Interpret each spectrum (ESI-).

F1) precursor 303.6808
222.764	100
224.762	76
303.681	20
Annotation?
Reads as inorganic or metal-containing ion. Retention 533 s. CE 35.

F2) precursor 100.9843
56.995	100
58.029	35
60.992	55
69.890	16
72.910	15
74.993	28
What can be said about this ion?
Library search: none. No formula scored well. Neutral losses: CO2 to 56.995. Retention 532 s. CE 35.

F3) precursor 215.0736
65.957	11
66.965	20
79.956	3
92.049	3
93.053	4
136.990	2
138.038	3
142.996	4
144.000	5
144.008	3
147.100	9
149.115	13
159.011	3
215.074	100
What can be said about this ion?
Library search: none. No formula scored well. Retention 535 s. CE 35.

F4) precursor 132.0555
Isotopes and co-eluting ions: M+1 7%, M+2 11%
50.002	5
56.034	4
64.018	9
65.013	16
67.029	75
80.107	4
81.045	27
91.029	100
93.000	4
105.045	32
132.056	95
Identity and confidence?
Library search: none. No formula scored well. Neutral losses: HCN to 105.045. By mass alone: 105.045 C6H5N2-, 91.029 C5H3N2-, 64.018 C4H2N-. Retention 524 s. CE 35.

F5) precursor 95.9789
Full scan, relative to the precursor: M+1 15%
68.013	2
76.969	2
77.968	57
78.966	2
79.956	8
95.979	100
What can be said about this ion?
Reads as inorganic or metal-containing ion. Retention 521 s. CE 35.

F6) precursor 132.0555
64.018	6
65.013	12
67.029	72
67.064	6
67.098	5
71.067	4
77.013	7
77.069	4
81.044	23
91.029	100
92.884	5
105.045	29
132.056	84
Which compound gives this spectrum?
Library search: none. No formula scored well. Neutral losses: HCN to 105.045. By mass alone: 105.045 C6H5N2-, 91.029 C5H3N2-, 64.018 C4H2N-. Retention 513 s. CE 35.

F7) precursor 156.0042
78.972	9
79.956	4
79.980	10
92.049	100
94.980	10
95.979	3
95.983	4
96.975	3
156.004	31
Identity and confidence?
Reads as inorganic or metal-containing ion. The spectrum may be mixed. Retention 534 s. CE 35.

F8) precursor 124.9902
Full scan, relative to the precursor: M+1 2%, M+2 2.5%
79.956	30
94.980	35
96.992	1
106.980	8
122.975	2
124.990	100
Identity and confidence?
Reads as inorganic or metal-containing ion. Retention 527 s. CE 35.

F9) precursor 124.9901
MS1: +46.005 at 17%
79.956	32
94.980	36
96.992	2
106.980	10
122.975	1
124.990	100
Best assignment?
Reads as inorganic or metal-containing ion. Retention 538 s. CE 35.

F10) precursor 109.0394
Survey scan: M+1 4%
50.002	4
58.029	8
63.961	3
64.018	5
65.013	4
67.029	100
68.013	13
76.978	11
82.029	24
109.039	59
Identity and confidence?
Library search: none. No formula scored well. Neutral losses: HCN to 82.029, C2H2O to 67.029. By mass alone: 82.029 C4H4NO-, 68.013 C3H2NO-, 67.029 C3H3N2-. Retention 508 s. CE 35.

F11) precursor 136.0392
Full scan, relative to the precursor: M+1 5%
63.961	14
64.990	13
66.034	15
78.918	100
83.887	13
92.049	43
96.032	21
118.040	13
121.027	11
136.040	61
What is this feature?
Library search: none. No formula scored well. Neutral losses: CO2 to 92.049. By mass alone: 92.049 C6H6N-, 66.034 C4H4N-. Retention 512 s. CE 35.

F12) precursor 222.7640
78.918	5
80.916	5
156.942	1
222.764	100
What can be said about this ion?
Reads as inorganic or metal-containing ion. Retention 529 s. CE 35.

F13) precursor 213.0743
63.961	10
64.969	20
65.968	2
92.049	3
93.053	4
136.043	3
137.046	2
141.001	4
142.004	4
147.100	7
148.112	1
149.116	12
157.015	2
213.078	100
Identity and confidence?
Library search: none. No formula scored well. By mass alone: 92.049 C6H6N-. The spectrum may be mixed. Retention 531 s. CE 35.

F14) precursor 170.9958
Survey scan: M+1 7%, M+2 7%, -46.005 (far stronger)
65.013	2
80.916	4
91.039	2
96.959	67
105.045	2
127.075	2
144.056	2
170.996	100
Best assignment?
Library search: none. Tentative formulas, best first: C3H7O6S- 0.63. Retention 509 s. CE 35.

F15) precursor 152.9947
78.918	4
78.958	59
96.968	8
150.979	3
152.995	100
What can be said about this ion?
Reads as inorganic or metal-containing ion. Retention 519 s. CE 35.

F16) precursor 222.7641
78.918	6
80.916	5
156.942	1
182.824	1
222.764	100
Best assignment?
Reads as inorganic or metal-containing ion. Retention 513 s. CE 35.

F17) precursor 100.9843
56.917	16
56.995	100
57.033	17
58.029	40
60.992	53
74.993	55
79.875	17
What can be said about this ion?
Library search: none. No formula scored well. Neutral losses: CO2 to 56.995. Retention 517 s. CE 35.

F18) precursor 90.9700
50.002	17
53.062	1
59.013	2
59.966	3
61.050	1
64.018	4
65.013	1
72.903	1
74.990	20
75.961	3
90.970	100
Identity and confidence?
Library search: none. No formula scored well. Retention 517 s. CE 35.

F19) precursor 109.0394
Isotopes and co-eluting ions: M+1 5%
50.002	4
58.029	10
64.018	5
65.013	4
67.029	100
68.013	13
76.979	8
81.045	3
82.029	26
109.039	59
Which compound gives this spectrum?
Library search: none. No formula scored well. Neutral losses: HCN to 82.029, C2H2O to 67.029. By mass alone: 82.029 C4H4NO-, 68.013 C3H2NO-, 67.029 C3H3N2-. Retention 519 s. CE 35.

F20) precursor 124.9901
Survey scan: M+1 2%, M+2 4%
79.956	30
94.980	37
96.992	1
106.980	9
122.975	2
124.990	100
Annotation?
Reads as inorganic or metal-containing ion. Retention 515 s. CE 35.

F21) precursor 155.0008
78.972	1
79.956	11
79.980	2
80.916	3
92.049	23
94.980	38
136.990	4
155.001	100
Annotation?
Reads as inorganic or metal-containing ion. Retention 523 s. CE 35.

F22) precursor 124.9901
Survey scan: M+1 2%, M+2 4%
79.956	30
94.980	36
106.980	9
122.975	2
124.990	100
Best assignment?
Reads as inorganic or metal-containing ion. Retention 503 s. CE 35.

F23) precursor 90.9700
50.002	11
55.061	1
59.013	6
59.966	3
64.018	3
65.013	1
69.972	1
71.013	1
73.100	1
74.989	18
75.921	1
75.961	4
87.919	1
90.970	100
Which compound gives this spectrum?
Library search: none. No formula scored well. Retention 505 s. CE 35.

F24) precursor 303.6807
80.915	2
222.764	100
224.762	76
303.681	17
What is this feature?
Reads as inorganic or metal-containing ion. Retention 510 s. CE 35.

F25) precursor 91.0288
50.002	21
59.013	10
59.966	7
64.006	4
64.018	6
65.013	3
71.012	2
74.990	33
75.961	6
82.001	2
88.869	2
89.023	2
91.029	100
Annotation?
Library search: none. No formula scored well. By mass alone: 64.018 C4H2N-. The spectrum may be mixed. Retention 500 s. CE 35.

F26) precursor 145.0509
50.014	5
52.026	5
77.013	8	C4HN2- (loss of C3H4N2)
100.925	5
101.060	6
118.040	100	C6H4N3- (loss of HCN)
145.051	45	precursor
Best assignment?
Likely formula C7H6N4 ([M-H]-, ion C7H5N4-). This scan alone may not settle the call. The spectrum may be mixed. Retention 526 s. CE 35.

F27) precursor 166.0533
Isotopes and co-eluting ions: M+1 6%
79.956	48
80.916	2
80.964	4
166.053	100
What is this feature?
Reads as inorganic or metal-containing ion. Retention 522 s. CE 35.

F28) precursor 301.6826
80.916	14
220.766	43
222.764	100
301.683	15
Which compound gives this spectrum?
Reads as inorganic or metal-containing ion. Retention 511 s. CE 35.

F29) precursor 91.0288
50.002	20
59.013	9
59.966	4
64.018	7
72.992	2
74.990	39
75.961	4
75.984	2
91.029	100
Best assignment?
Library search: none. No formula scored well. By mass alone: 64.018 C4H2N-. The spectrum may be mixed. Retention 520 s. CE 35.

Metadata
Mass spectrometer: Q Exactive
Run details: method: HILIC negative mode DDA; latitude and longitude as deposited: 48.15 N, 123.01 W; setting: Puget Sound seawater, 8 m depth, summer; material: marine particulate matter on filter; time: 96 hours; dose: 90 nM; treatment: 13C7,15N-labelled homarine
Data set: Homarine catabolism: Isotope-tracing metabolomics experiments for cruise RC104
